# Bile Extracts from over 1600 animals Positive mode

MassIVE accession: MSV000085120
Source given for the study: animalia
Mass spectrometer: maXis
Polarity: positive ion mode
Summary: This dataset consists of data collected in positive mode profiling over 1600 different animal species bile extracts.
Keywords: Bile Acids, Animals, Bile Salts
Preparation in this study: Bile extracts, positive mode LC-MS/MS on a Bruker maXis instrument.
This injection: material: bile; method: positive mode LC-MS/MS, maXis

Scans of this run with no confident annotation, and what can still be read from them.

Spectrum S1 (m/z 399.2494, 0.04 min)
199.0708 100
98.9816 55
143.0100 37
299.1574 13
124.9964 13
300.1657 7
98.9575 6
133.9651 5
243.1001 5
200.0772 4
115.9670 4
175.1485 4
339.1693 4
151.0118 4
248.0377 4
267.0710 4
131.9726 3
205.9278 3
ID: Likely Tri(butoxyethyl)phosphate, CCCCOCCOP(=O)(OCCOCCCC)OCCOCCCC (C18H39O7P, [M+H]+). Likely class: Organic phosphoric acids and derivatives. A better scan would help confirm this.
Candidates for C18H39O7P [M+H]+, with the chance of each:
  Tri(butoxyethyl)phosphate, CCCCOCCOP(=O)(OCCOCCCC)OCCOCCCC 74%
  something else 26%
Fragment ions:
  143.0100: C2H8O5P+
  199.0708: C6H16O5P+

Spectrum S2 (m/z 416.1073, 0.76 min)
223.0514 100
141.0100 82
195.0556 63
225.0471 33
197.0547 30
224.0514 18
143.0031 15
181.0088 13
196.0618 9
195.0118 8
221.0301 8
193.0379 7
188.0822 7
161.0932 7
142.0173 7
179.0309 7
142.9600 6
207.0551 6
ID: Formula candidates: C14H23N3NaO8S+, score 0.12.

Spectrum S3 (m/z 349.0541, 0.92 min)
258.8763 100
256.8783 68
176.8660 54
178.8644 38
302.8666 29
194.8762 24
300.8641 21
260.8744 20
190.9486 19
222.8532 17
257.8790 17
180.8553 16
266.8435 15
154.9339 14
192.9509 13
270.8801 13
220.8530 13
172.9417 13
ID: Likely inorganic or metal-containing ion.

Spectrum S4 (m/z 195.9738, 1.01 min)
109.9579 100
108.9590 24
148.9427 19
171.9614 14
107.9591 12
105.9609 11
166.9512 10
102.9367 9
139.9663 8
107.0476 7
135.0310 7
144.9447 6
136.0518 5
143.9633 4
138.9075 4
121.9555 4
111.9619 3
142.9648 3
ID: Likely inorganic or metal-containing ion.

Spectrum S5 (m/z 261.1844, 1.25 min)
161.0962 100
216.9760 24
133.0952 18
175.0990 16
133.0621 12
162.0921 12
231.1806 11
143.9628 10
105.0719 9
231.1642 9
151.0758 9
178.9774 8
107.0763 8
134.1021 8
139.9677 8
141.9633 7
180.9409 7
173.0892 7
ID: Ion formula probably C17H25O2+. A better scan would help confirm this.

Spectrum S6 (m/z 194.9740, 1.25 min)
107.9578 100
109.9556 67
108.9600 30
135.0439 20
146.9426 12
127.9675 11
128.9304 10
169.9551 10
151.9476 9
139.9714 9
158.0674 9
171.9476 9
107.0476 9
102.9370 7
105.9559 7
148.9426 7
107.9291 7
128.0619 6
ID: Likely inorganic or metal-containing ion.

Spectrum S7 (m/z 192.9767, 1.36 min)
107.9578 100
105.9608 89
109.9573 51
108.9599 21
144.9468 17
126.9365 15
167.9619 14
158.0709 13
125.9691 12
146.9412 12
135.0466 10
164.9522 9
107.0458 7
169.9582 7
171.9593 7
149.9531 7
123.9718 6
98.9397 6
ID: Likely inorganic or metal-containing ion.

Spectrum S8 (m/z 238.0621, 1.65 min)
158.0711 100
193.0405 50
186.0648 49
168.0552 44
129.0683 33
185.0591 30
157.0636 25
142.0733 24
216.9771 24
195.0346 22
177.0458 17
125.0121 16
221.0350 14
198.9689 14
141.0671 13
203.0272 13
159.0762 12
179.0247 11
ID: Ion formula probably C12H13ClNO2+. This spectrum alone may not be enough to confirm it.

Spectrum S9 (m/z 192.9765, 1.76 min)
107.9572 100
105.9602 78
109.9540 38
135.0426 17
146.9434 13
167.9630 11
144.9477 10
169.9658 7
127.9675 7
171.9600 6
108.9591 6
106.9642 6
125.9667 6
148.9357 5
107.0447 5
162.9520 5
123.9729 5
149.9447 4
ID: Likely inorganic or metal-containing ion.

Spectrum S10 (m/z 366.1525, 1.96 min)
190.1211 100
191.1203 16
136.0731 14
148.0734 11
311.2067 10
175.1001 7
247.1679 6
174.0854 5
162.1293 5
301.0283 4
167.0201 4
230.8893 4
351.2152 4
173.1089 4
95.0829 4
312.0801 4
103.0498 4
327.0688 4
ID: Neutral losses: C6H8O6 to 190.1211. Fragments with one fitting formula: 174.0854 C6H12N3O3+.

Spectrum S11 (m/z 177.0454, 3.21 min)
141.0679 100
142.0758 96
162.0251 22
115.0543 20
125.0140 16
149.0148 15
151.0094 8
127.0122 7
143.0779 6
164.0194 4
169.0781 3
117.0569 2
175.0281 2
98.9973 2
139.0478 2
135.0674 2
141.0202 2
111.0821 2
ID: Ion formula probably C10H10OP+. Possibly formed in the source. Some main peaks are unassigned, so the spectrum may be mixed.

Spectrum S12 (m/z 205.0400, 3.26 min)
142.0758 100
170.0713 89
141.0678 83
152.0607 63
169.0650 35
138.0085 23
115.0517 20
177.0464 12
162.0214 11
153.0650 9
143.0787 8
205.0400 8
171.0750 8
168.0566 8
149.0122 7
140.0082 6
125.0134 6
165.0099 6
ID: Ion formula probably C12H10ClO+. This ion alone may not settle the call.
Fragment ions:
  142.0758: C11H10+•
  152.0607: C12H8+•
  162.0214: C10H7Cl+•
  165.0099: C9H6ClO+ (loss of C3H4)
  170.0713: C12H10O+•
  205.0400: C12H10ClO+ (precursor)

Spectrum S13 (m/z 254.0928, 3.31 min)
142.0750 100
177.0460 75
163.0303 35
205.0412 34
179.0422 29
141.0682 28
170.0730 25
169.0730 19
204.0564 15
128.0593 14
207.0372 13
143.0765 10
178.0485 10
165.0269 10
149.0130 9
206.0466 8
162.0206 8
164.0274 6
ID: C13H17ClNO2+; most likely C13H16ClNO2 as [M+H]+. No structure assigned.

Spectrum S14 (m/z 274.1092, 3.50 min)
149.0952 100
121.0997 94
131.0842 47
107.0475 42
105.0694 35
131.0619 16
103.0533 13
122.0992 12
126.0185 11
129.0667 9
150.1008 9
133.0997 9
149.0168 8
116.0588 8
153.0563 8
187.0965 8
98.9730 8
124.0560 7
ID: Ion formula probably C12H20NO4S+.
Fragment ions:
  98.9730: H3O4S+
  103.0533: C8H7+
  105.0694: C8H9+
  107.0475: C7H7O+
  121.0997: C9H13+
  126.0185: C5H4NO3+
  131.0842: C10H11+
  133.0997: C10H13+
  149.0952: C10H13O+

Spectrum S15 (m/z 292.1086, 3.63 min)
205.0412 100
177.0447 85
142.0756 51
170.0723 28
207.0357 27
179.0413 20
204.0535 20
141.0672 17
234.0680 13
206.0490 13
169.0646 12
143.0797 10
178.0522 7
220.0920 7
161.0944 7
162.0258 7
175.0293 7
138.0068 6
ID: Ion formula probably C16H19ClNO2+.

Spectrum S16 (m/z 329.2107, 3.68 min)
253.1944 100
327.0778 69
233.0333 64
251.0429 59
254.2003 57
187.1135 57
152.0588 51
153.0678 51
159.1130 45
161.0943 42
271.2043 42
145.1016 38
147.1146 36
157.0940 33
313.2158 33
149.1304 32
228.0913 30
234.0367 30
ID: Ion formula probably C21H29O3+. Some main peaks are unassigned, so the spectrum may be mixed.

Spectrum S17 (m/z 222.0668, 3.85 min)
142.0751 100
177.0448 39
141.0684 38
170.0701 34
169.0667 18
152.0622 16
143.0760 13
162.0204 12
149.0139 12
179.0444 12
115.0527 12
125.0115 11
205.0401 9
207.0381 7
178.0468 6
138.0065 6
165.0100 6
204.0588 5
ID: Composition C12H13ClNO+; not identified further. A better scan would help confirm this. Some main peaks are unassigned, so the spectrum may be mixed.

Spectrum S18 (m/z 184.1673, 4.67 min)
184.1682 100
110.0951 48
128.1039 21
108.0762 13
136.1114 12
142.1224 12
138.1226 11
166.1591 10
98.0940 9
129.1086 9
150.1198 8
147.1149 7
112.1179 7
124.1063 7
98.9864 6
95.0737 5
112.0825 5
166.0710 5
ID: Neutral losses: C4H8 to 128.1039. Fragments with one fitting formula: 110.0951 C7H12N+.

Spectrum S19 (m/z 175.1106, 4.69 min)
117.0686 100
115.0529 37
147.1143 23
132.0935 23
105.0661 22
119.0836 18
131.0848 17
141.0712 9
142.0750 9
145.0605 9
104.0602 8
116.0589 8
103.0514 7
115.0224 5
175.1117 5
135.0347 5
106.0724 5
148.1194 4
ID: C12H15O+; most likely C12H14O as [M+H]+. No structure assigned.
Fragment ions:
  115.0529: C9H7+ (loss of C3H8O)
  117.0686: C9H9+ (loss of C3H6O)
  131.0848: C10H11+ (loss of C2H4O)
  175.1117: C12H15O+ (precursor)

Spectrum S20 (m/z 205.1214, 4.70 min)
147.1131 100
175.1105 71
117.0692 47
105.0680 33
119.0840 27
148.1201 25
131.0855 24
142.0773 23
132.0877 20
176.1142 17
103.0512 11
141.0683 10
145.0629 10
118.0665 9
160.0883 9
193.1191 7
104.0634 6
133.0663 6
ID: C13H17O2+; most likely C13H16O2 as [M+H]+. No structure assigned. Some main peaks are unassigned, so the spectrum may be mixed.

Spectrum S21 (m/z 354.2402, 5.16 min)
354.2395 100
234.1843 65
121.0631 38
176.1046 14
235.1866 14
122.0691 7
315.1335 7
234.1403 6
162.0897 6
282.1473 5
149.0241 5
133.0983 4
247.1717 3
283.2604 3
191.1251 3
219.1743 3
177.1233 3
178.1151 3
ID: Formula candidates: C23H32NO2+, score 0.59. If right, neutral C23H31NO2, [M+H]+. If C23H32NO2+: peaks explained: 282.1473 C18H20NO2+, 234.1843 C15H24NO+, 162.0897 C10H12NO+, 121.0631 C8H9O+.

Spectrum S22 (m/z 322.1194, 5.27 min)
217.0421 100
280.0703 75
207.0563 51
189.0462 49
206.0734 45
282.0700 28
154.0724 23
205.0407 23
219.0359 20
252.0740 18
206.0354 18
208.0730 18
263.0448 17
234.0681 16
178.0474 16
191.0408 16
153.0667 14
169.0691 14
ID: Neutral losses: C3H9N to 263.0448.

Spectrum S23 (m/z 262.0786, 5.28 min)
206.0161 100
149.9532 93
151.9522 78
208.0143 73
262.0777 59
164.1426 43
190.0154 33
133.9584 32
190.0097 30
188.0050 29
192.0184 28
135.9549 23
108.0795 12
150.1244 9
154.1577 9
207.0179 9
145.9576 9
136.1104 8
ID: Neutral losses: C4H8 to 206.0161. Fragments with one fitting formula: 108.0795 C7H10N+.

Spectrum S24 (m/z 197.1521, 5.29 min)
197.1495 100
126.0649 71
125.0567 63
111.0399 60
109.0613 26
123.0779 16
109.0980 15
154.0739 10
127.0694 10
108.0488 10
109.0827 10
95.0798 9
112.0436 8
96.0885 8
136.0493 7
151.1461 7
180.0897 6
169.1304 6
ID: Fragments with one fitting formula: 126.0649 C5H8N3O+.

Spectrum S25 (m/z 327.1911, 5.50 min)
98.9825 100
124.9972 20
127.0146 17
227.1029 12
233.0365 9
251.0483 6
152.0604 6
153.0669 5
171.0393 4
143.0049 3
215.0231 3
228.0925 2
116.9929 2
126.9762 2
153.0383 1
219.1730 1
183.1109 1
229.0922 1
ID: [M+Na]+ of C19H28O3; probably oxandrolone m3, CC1(CO)CCC2=C1CCC1C2CCC2CC(=O)OCC21C or a near isomer.
Candidates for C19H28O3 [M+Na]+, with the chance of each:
  oxandrolone m3, CC1(CO)CCC2=C1CCC1C2CCC2CC(=O)OCC21C 44%
  something else 56%
Fragment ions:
  127.0146: C7H4NaO+
  227.1029: C13H16NaO2+
